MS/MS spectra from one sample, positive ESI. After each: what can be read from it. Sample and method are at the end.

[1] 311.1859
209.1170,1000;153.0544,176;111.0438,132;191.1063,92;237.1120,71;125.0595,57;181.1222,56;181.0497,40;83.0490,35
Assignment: Ion C17H27O5+, likely [M+H]+ of C17H26O5; structure open. RT = 576 s.
Peak assignments: 111.0438 C6H7O2+; 125.0595 C7H9O2+; 153.0544 C8H9O3+; 181.1222 C11H17O2+; 191.1063 C12H15O2+; 209.1170 C12H17O3+; 237.1120 C13H17O4+

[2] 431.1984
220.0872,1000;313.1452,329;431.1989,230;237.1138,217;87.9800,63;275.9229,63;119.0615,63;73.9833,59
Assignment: Tentatively 2-N,2-N,4-N,6-N-tetraphenyl-1,3,5-triazine-2,4,6-triamine, c1ccc(Nc2nc(Nc3ccccc3)nc(N(c3ccccc3)c3ccccc3)n2)cc1 (C27H22N6, [M+H]+). RT = 536 s.
Peak assignments: 220.0872 C14H10N3+; 237.1138 C14H13N4+; 313.1452 C20H17N4+; 431.1989 C27H23N6+ precursor
Possible structures for C27H22N6 [M+H]+ (probability): 2-N,2-N,4-N,6-N-tetraphenyl-1,3,5-triazine-2,4,6-triamine, c1ccc(Nc2nc(Nc3ccccc3)nc(N(c3ccccc3)c3ccccc3)n2)cc1: 67%; not listed: 33%

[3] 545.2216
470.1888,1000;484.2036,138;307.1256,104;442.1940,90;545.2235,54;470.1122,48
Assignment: Mass differences fit C2H5NO2 to 470.1888. Tentative formulas, best first: C30H33N4O4S+ (81% of fragment height). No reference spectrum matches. RT = 482 s

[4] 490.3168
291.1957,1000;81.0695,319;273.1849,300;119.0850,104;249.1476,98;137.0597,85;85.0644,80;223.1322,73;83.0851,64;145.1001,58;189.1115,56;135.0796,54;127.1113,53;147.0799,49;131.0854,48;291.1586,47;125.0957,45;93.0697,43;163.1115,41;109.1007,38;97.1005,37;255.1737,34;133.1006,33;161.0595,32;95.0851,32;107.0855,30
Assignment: Tentative composition C28H44NO6+. RT = 531 s.
Peak assignments: 81.0695 C6H9+; 83.0851 C6H11+; 85.0644 C5H9O+; 93.0697 C7H9+; 119.0850 C9H11+; 125.0957 C8H13O+; 127.1113 C8H15O+; 131.0854 C10H11+; 135.0796 C9H11O+; 137.0597 C8H9O2+; 145.1001 C11H13+; 147.0799 C10H11O+; 163.1115 C11H15O+; 189.1115 C9H17O4+; 223.1322 C13H19O3+; 249.1476 C15H21O3+; 273.1849 C18H25O2+; 291.1586 C17H23O4+; 291.1957 C18H27O3+

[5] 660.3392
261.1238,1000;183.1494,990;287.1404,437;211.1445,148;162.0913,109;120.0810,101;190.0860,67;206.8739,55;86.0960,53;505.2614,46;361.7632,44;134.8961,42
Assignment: By mass alone: 120.0810 C8H10N+, 86.0960 C5H12N+. No formula scored well. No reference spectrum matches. RT = 486 s

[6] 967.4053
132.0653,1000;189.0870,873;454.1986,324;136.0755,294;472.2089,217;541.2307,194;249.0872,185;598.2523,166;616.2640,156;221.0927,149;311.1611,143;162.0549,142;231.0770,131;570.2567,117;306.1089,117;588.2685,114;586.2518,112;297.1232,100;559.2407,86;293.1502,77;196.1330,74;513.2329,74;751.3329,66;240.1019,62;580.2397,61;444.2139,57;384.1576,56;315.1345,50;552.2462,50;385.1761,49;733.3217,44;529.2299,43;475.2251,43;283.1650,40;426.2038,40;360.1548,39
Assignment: By mass alone: 136.0755 C8H10NO+, 132.0653 C5H10NO3+. Possible markers: 136.0755 (tyrosine immonium). No formula scored well. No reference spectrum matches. RT = 474 s

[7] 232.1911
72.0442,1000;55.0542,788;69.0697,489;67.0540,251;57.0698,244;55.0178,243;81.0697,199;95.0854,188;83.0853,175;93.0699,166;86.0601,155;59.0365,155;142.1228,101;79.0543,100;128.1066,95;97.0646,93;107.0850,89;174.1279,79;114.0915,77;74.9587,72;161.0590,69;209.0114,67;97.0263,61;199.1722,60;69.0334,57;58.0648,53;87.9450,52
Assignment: Ion C12H26NO3+, likely [M+H]+ of C12H25NO3; structure open. RT = 460 s.
Peak assignments: 55.0178 C3H3O+; 55.0542 C4H7+; 57.0698 C4H9+; 58.0648 C3H8N+; 67.0540 C5H7+; 69.0334 C4H5O+; 69.0697 C5H9+; 72.0442 C3H6NO+; 79.0543 C6H7+; 81.0697 C6H9+; 83.0853 C6H11+; 86.0601 C4H8NO+; 93.0699 C7H9+; 95.0854 C7H11+; 97.0646 C6H9O+; 107.0850 C8H11+; 114.0915 C6H12NO+; 128.1066 C7H14NO+; 142.1228 C8H16NO+

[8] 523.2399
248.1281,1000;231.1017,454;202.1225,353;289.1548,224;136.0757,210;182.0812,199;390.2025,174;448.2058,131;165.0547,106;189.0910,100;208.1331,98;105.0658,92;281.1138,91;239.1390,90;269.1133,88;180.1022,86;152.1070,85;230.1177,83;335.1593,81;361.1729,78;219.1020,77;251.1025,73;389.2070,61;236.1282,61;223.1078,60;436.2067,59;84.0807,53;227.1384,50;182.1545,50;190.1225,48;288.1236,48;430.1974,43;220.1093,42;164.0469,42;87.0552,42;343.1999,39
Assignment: Mass differences fit C2H5NO2 to 448.2058. By mass alone: 152.1070 C9H14NO+, 136.0757 C8H10NO+, 105.0658 C3H9N2O2+, 84.0807 C5H10N+. Possible markers: 136.0757 (tyrosine immonium). Tentative formulas, best first: C24H35N4O9+ (100% of fragment height). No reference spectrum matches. RT = 506 s

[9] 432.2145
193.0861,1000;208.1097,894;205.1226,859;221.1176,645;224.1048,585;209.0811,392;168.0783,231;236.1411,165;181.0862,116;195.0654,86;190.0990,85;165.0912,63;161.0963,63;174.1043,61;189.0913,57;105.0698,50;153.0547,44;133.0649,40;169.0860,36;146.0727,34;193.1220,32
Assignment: By mass alone: 165.0912 C10H13O2+, 105.0698 C8H9+. Tentative formulas, best first: C20H35NO7P+ (100% of fragment height). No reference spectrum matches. RT = 667 s

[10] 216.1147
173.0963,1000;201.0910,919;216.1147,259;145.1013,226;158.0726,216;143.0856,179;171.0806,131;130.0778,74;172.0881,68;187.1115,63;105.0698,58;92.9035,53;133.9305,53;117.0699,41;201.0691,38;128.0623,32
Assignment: By mass alone: 145.1013 C11H13+, 143.0856 C11H11+, 105.0698 C8H9+. No formula scored well. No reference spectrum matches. RT = 667 s

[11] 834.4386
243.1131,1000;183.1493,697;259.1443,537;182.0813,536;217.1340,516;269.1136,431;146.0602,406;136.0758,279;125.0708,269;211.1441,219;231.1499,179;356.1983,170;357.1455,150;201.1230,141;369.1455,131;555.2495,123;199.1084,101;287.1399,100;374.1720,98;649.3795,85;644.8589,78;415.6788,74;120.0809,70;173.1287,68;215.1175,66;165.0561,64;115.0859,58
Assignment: By mass alone: 173.1287 C8H17N2O2+, 136.0758 C8H10NO+, 125.0708 C6H9N2O+, 120.0809 C8H10N+, 115.0859 C5H11N2O+. Possible markers: 136.0758 (tyrosine immonium). No formula scored well. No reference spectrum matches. RT = 505 s

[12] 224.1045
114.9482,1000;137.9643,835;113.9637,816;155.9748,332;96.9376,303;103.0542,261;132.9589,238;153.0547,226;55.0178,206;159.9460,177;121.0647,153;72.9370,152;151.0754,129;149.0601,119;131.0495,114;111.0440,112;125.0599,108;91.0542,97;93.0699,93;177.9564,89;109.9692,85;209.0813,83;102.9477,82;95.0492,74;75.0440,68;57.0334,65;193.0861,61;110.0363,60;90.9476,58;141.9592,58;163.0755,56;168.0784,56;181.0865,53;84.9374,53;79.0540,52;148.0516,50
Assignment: By mass alone: 153.0547 C8H9O3+, 151.0754 C9H11O2+, 125.0599 C7H9O2+, 121.0647 C8H9O+, 111.0440 C6H7O2+, 103.0542 C8H7+, 95.0492 C6H7O+, 93.0699 C7H9+, 91.0542 C7H7+, 79.0540 C6H7+, 75.0440 C3H7O2+, 57.0334 C3H5O+, 55.0178 C3H3O+. No formula scored well. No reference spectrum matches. RT = 667 s

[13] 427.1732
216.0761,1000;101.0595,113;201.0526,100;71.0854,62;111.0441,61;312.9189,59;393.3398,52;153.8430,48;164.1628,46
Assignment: Tentative composition C22H28NaO7+. RT = 600 s.
Peak assignments: 71.0854 C5H11+; 101.0595 C5H9O2+; 111.0441 C6H7O2+; 201.0526 C10H10NaO3+; 216.0761 C11H13NaO3+•
Possible structures for C22H28O7 [M+Na]+ (probability): C=CCc1cc(OC)c(OC(C)C(O)c2cc(OC)c(O)c(OC)c2)c(OC)c1: 8%; C=CCc1cc(OC)c(OC(C)C(O)c2cc(O)c(OC)c(OC)c2)c(OC)c1: 8%; C=CCc1cc(OC)c(OC(C)C(O)c2ccc(OC)c(OC)c2O)c(OC)c1 (in silico): 5%; not listed: 79%

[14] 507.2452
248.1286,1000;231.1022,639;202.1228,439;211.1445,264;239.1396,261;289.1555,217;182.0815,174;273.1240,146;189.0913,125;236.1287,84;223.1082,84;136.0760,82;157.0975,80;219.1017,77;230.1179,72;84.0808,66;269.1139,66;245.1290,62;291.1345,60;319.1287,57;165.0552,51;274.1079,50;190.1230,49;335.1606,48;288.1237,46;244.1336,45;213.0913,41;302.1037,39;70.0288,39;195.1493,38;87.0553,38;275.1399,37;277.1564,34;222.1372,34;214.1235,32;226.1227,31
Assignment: By mass alone: 157.0975 C7H13N2O2+, 136.0760 C8H10NO+, 84.0808 C5H10N+. No formula scored well. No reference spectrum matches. RT = 491 s

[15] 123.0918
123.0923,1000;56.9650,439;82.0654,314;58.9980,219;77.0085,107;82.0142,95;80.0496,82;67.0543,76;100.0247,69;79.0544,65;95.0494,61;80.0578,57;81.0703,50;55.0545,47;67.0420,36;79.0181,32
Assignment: By mass alone: 82.0654 C5H8N+, 81.0703 C6H9+, 80.0496 C5H6N+, 79.0544 C6H7+, 67.0543 C5H7+, 55.0545 C4H7+. No formula scored well. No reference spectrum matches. RT = 598 s

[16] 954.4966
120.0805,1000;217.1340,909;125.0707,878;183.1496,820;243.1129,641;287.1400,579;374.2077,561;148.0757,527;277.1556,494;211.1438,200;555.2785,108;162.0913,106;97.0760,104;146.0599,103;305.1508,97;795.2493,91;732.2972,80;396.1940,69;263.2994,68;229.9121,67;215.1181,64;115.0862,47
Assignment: By mass alone: 125.0707 C6H9N2O+, 120.0805 C8H10N+, 97.0760 C5H9N2+. Possible markers: 120.0805 (phenylalanine immonium). No formula scored well. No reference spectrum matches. RT = 460 s

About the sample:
Sample origin: Piper
Instrument: Orbitrap ID-X
Preparation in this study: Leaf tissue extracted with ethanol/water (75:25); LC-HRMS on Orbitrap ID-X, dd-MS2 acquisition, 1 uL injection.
Material: leaf
Extract: ethanol/water 75:25
Method: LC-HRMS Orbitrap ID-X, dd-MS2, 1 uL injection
Data set: Piper Plants LC-HRMS Screening
MassIVE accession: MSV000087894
